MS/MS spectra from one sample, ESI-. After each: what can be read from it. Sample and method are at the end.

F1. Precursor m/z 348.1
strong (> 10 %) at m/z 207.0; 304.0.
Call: Tentatively Ampicillin, CC1(C)SC2C(NC(=O)C(N)c3ccccc3)C(=O)N2C1C(=O)O or a related isomer (C16H19N3O4S, [M-H]-). This scan alone may not settle the call. Confidence 0.68. Retention time: 8.2 min. Energy setting: 35.
Candidates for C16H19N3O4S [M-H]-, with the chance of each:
- 0.68 Ampicillin, CC1(C)SC2C(NC(=O)C(N)c3ccccc3)C(=O)N2C1C(=O)O
- 0.03 Penicillin T, CC1(C)SC2C(NC(=O)Cc3ccc(N)cc3)C(=O)N2C1C(=O)O
- 0.29 not listed

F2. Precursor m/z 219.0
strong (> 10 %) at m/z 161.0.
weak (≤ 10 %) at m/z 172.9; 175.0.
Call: Ion formula C8H5Cl2O3-; adduct and structure open. This scan alone may not settle the call. Retention time: 8.2 min. Energy setting: 35.

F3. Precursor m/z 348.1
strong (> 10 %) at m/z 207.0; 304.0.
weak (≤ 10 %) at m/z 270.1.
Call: Tentatively Ampicillin, CC1(C)SC2C(NC(=O)C(N)c3ccccc3)C(=O)N2C1C(=O)O or a related isomer (C16H19N3O4S, [M-H]-). This scan alone may not settle the call. Confidence 0.68. Retention time: 8.3 min. Energy setting: 35.
Candidates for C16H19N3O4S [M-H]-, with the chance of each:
- 0.68 Ampicillin, CC1(C)SC2C(NC(=O)C(N)c3ccccc3)C(=O)N2C1C(=O)O
- 0.03 Penicillin T, CC1(C)SC2C(NC(=O)Cc3ccc(N)cc3)C(=O)N2C1C(=O)O
- 0.29 not listed

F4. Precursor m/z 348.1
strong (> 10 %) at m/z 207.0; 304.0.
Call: Tentatively Ampicillin, CC1(C)SC2C(NC(=O)C(N)c3ccccc3)C(=O)N2C1C(=O)O or a related isomer (C16H19N3O4S, [M-H]-). This scan alone may not settle the call. Confidence 0.68. Retention time: 8.3 min. Energy setting: 35.
Candidates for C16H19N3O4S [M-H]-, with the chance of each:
- 0.68 Ampicillin, CC1(C)SC2C(NC(=O)C(N)c3ccccc3)C(=O)N2C1C(=O)O
- 0.03 Penicillin T, CC1(C)SC2C(NC(=O)Cc3ccc(N)cc3)C(=O)N2C1C(=O)O
- 0.29 not listed

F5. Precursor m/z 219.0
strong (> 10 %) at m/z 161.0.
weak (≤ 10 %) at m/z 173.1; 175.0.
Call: [M-H]- of C8H6Cl2O3; best candidate, uncertain: 2,4-Dichlorophenoxyacetic acid, O=C(O)COc1ccc(Cl)cc1Cl. Likely class: Benzene and substituted derivatives. This scan alone may not settle the call. Confidence 0.61. Retention time: 8.3 min. Energy setting: 35.
Candidates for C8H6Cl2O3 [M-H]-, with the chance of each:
- 0.61 2,4-Dichlorophenoxyacetic acid, O=C(O)COc1ccc(Cl)cc1Cl
- 0.04 3,4-dichlorophenoxyacetic acid, O=C(O)COc1ccc(Cl)c(Cl)c1
- 0.35 not listed

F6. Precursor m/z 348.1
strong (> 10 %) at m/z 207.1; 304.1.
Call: Tentatively Ampicillin, CC1(C)SC2C(NC(=O)C(N)c3ccccc3)C(=O)N2C1C(=O)O or a related isomer (C16H19N3O4S, [M-H]-). This scan alone may not settle the call. Confidence 0.68. Retention time: 8.3 min. Energy setting: 35.
Candidates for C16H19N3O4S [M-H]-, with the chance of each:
- 0.68 Ampicillin, CC1(C)SC2C(NC(=O)C(N)c3ccccc3)C(=O)N2C1C(=O)O
- 0.03 Penicillin T, CC1(C)SC2C(NC(=O)Cc3ccc(N)cc3)C(=O)N2C1C(=O)O
- 0.29 not listed

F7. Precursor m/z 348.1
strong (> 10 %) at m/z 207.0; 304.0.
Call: Tentatively Ampicillin, CC1(C)SC2C(NC(=O)C(N)c3ccccc3)C(=O)N2C1C(=O)O or a related isomer (C16H19N3O4S, [M-H]-). This scan alone may not settle the call. Confidence 0.68. Retention time: 8.4 min. Energy setting: 35.
Candidates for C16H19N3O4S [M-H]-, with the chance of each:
- 0.68 Ampicillin, CC1(C)SC2C(NC(=O)C(N)c3ccccc3)C(=O)N2C1C(=O)O
- 0.03 Penicillin T, CC1(C)SC2C(NC(=O)Cc3ccc(N)cc3)C(=O)N2C1C(=O)O
- 0.29 not listed

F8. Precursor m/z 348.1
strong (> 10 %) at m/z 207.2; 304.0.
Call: Tentative composition C16H18N3O4S-. This scan alone may not settle the call. Retention time: 8.4 min. Energy setting: 35.

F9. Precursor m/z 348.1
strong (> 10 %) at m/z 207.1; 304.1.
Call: Tentatively Ampicillin, CC1(C)SC2C(NC(=O)C(N)c3ccccc3)C(=O)N2C1C(=O)O or a related isomer (C16H19N3O4S, [M-H]-). This scan alone may not settle the call. Confidence 0.68. Retention time: 8.4 min. Energy setting: 35.
Candidates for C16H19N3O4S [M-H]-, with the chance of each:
- 0.68 Ampicillin, CC1(C)SC2C(NC(=O)C(N)c3ccccc3)C(=O)N2C1C(=O)O
- 0.03 Penicillin T, CC1(C)SC2C(NC(=O)Cc3ccc(N)cc3)C(=O)N2C1C(=O)O
- 0.29 not listed

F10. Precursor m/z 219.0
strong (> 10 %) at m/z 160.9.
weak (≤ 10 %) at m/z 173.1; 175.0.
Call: Tentative composition C8H5Cl2O3-. This scan alone may not settle the call. Retention time: 8.4 min. Energy setting: 35.

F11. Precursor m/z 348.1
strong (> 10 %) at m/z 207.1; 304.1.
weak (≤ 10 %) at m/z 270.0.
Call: Tentatively Ampicillin, CC1(C)SC2C(NC(=O)C(N)c3ccccc3)C(=O)N2C1C(=O)O or a related isomer (C16H19N3O4S, [M-H]-). This scan alone may not settle the call. Confidence 0.68. Retention time: 8.4 min. Energy setting: 35.
Candidates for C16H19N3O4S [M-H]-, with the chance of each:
- 0.68 Ampicillin, CC1(C)SC2C(NC(=O)C(N)c3ccccc3)C(=O)N2C1C(=O)O
- 0.03 Penicillin T, CC1(C)SC2C(NC(=O)Cc3ccc(N)cc3)C(=O)N2C1C(=O)O
- 0.29 not listed

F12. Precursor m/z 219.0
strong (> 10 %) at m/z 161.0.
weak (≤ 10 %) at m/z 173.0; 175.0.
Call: Tentative composition C8H5Cl2O3-. This scan alone may not settle the call. Retention time: 8.5 min. Energy setting: 35.

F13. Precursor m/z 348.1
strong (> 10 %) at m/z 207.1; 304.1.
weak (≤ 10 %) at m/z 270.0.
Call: Tentatively Ampicillin, CC1(C)SC2C(NC(=O)C(N)c3ccccc3)C(=O)N2C1C(=O)O or a related isomer (C16H19N3O4S, [M-H]-). Confidence 0.64. Retention time: 8.5 min. Energy setting: 35.
Candidates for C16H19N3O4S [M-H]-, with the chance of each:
- 0.32 Ampicillin, CC1(C)SC2C(NC(=O)C(N)c3ccccc3)C(=O)N2C1C(=O)O
- 0.68 not listed

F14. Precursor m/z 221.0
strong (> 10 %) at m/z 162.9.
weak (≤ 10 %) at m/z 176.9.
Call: [M-H]- of C8H6Cl2O3; best candidate, uncertain: 2,4-Dichlorophenoxyacetic acid, O=C(O)COc1ccc(Cl)cc1Cl. Likely class: Benzene and substituted derivatives. The selected precursor is its M+2 isotope peak. Confidence 0.68. Retention time: 8.5 min. Energy setting: 35.

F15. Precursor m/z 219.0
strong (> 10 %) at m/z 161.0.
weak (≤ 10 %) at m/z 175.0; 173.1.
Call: Tentative composition C8H5Cl2O3-. This scan alone may not settle the call. Retention time: 8.5 min. Energy setting: 35.

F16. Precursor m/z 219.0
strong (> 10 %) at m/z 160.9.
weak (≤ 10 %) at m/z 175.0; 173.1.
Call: Ion formula C8H5Cl2O3-; adduct and structure open. This scan alone may not settle the call. Retention time: 8.5 min. Energy setting: 35.

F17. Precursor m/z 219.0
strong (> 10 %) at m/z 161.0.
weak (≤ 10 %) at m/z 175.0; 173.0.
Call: Tentative composition C8H5Cl2O3-. This scan alone may not settle the call. Retention time: 8.6 min. Energy setting: 35.

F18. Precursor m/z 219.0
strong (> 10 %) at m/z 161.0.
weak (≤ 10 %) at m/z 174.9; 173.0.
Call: Tentative composition C8H5Cl2O3-. This scan alone may not settle the call. Retention time: 8.6 min. Energy setting: 35.

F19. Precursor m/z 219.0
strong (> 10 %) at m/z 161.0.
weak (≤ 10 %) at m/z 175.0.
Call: Tentative composition C8H5Cl2O3-. Retention time: 8.6 min. Energy setting: 35.

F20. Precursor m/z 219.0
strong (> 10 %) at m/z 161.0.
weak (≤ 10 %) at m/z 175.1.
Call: Ion formula C8H5Cl2O3-; adduct and structure open. Retention time: 8.7 min. Energy setting: 35.

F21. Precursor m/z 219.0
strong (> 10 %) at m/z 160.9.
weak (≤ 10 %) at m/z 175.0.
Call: Ion formula C8H5Cl2O3-; adduct and structure open. This scan alone may not settle the call. Retention time: 8.7 min. Energy setting: 35.

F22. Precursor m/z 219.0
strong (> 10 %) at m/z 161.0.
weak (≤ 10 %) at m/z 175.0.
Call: Tentative composition C8H5Cl2O3-. This scan alone may not settle the call. Retention time: 8.7 min. Energy setting: 35.

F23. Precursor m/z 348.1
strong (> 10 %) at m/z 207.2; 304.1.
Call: Tentative composition C16H18N3O4S-. This scan alone may not settle the call. Retention time: 8.7 min. Energy setting: 35.

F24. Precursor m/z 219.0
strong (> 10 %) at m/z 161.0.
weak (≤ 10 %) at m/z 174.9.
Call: Ion formula C8H5Cl2O3-; adduct and structure open. This scan alone may not settle the call. Retention time: 8.7 min. Energy setting: 35.

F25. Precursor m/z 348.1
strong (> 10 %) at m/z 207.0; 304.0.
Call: Tentatively Ampicillin, CC1(C)SC2C(NC(=O)C(N)c3ccccc3)C(=O)N2C1C(=O)O or a related isomer (C16H19N3O4S, [M-H]-). This scan alone may not settle the call. Confidence 0.56. Retention time: 8.7 min. Energy setting: 35.
Candidates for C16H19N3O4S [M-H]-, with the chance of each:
- 0.56 Ampicillin, CC1(C)SC2C(NC(=O)C(N)c3ccccc3)C(=O)N2C1C(=O)O
- 0.06 CC1(C)SC2CN(NC(=O)Cc3ccccc3)C(=O)N2C1C(=O)O
- 0.06 Penicillin T, CC1(C)SC2C(NC(=O)Cc3ccc(N)cc3)C(=O)N2C1C(=O)O
- 0.04 cephradine, CC1=C(C(=O)O)N2C(=O)C(NC(=O)C(N)C3=CCC=CC3)C2SC1
- 0.28 not listed

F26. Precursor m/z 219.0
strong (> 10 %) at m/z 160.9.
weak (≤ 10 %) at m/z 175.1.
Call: Tentative composition C8H5Cl2O3-. Retention time: 8.8 min. Energy setting: 35.

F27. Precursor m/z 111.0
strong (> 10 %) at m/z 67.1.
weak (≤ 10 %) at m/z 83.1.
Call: Tentative composition C5H3O3-. May be an in-source fragment. Retention time: 8.8 min. Energy setting: 35.

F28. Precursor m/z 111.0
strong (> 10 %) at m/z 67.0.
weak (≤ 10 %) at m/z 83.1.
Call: Tentative composition C5H3O3-. May be an in-source fragment. Retention time: 8.8 min. Energy setting: 35.

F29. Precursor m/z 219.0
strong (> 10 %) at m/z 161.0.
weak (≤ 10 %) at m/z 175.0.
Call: Ion formula C8H5Cl2O3-; adduct and structure open. Retention time: 8.8 min. Energy setting: 35.

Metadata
Listed for the study as a whole: Jatropha curcas, blank sample
Instrument: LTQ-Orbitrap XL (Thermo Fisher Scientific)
Sample metadata: organism: Jatropha curcas; isolate: KDRI2022_SE15_JC0001; dev stage: stage 1 (female flower-buds); tissue: fruit
Title: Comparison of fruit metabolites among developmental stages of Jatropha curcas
